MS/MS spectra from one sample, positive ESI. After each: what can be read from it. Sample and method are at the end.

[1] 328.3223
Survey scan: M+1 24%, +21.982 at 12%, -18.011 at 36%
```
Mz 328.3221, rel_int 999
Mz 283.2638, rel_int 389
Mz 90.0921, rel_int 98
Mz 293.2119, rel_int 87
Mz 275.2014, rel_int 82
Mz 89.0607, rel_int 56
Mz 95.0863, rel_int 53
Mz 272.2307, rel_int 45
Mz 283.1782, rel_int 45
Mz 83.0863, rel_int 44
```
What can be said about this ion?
Ion formula probably C20H42NO2+. This ion alone may not settle the call. Observed at 351 s. CE 25.

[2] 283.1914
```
Mz 247.1709, rel_int 999, annotation C16H23O2+ (2 H2O lost)
Mz 265.1814, rel_int 685, annotation C16H25O3+ (H2O lost)
Mz 265.2180, rel_int 582
Mz 95.0867, rel_int 499, annotation C7H11+
Mz 89.0608, rel_int 431
Mz 123.1178, rel_int 381, annotation C9H15+
Mz 109.1020, rel_int 365, annotation C8H13+
Mz 81.0709, rel_int 358, annotation C6H9+
Mz 237.1851, rel_int 330
Mz 121.1020, rel_int 303, annotation C9H13+
```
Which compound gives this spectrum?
Ion C16H27O4+, likely [M+H]+ of C16H26O4; structure open. The spectrum may be mixed. Observed at 351 s. CE 25.

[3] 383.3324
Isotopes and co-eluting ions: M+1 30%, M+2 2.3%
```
Mz 383.3320, rel_int 999, annotation precursor
Mz 81.0708, rel_int 27, annotation C6H9+
Mz 247.2439, rel_int 10, annotation C18H31+
Mz 365.3213, rel_int 10
Mz 157.1019, rel_int 8, annotation C12H13+
Mz 163.1487, rel_int 7, annotation C12H19+
Mz 95.0861, rel_int 7, annotation C7H11+
Mz 109.1017, rel_int 6, annotation C8H13+
Mz 164.9213, rel_int 6
Mz 107.0497, rel_int 6, annotation C7H7O+
```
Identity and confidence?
[M+H]+ of C27H42O; best candidate, uncertain: 3,5-cholestadien-7-one, CC(C)CCCC(C)C1CCC2C3C(=O)C=C4C=CCCC4(C)C3CCC12C. Likely class: Steroids and steroid derivatives. Observed at 350 s. CE 25.
Chance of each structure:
- 50% 3,5-cholestadien-7-one, CC(C)CCCC(C)C1CCC2C3C(=O)C=C4C=CCCC4(C)C3CCC12C as [M+H]+
- 13% CC(C)CCCC(C)C1CCC2C3=CC=C4CC(=O)CCC4(C)C3CCC21C as [M+H]+
- 4% 7-Oxocholesterol, CC(C)CCCC(C)C1CCC2C3C(=O)C=C4CC(O)CCC4(C)C3CCC12C as [M+H-H2O]+
- 4% CC(C)CCCC(C)C1CCC2C3C(C=O)=C4C=CCCC4(C)C3CCC12C as [M+H]+
- 29% none of these

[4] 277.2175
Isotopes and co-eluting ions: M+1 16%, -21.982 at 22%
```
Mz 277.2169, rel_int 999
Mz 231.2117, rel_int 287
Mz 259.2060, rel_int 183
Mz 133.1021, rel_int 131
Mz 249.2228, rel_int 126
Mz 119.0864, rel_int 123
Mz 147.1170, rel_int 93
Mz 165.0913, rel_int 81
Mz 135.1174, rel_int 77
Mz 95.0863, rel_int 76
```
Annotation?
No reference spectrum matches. No confident formula. Losses from the precursor: CO to 249.2228, CH2O2 to 231.2117. Small ions: 133.1021 C10H13+, 119.0864 C9H11+, 95.0863 C7H11+. Observed at 350 s. CE 25.

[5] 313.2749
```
Mz 313.2747, rel_int 999, annotation precursor
Mz 271.2271, rel_int 327
Mz 95.0865, rel_int 313, annotation C7H11+
Mz 295.2275, rel_int 307
Mz 277.2177, rel_int 242
Mz 81.0709, rel_int 204, annotation C6H9+
Mz 109.1020, rel_int 195, annotation C8H13+
Mz 83.0864, rel_int 180, annotation C6H11+
Mz 217.1971, rel_int 135, annotation C16H25+ (C3H12O3 lost)
Mz 123.1176, rel_int 127, annotation C9H15+
```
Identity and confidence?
Composition C19H37O3+; not identified further. Possibly formed in the source. The spectrum may be mixed. Observed at 350 s. CE 25.

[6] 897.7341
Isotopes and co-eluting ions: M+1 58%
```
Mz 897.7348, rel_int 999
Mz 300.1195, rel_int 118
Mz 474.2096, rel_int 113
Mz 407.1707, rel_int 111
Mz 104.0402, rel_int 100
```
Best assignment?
Composition C55H102KO6+; not identified further. This ion alone may not settle the call. Observed at 350 s. CE 25.

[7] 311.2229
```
Mz 275.2016, rel_int 999
Mz 293.2116, rel_int 888
Mz 164.9214, rel_int 641
Mz 279.2309, rel_int 575
Mz 95.0863, rel_int 560, annotation C7H11+
Mz 247.2065, rel_int 414
Mz 81.0709, rel_int 389, annotation C6H9+
Mz 109.1021, rel_int 324, annotation C8H13+
Mz 311.2229, rel_int 286, annotation precursor
Mz 121.1021, rel_int 279, annotation C9H13+
```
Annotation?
Composition C18H31O4+; not identified further. The spectrum may be mixed. Observed at 351 s. CE 25.

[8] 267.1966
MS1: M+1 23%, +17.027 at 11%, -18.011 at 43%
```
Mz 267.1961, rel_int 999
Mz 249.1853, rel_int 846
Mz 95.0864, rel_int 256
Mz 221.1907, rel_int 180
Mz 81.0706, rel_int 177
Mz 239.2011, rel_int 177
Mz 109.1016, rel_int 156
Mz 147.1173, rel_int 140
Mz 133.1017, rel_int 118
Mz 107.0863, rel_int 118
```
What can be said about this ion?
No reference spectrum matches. No confident formula. Small ions: 133.1017 C10H13+, 109.1016 C8H13+, 107.0863 C8H11+, 95.0864 C7H11+, 81.0706 C6H9+. Observed at 352 s. CE 25.

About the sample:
Sample origin: Mus musculus
Mass spectrometer: Thermo Q Exactive Plus Orbitrap
Sample: genotype: wild type; method: positive mode, reversed phase C18; treatment: normal diet; time: 16 weeks; material: liver; chromatography: Reversed phase; ACQUITY UPLC CSH C18 (100 x 2.1mm,1.7um)
Title: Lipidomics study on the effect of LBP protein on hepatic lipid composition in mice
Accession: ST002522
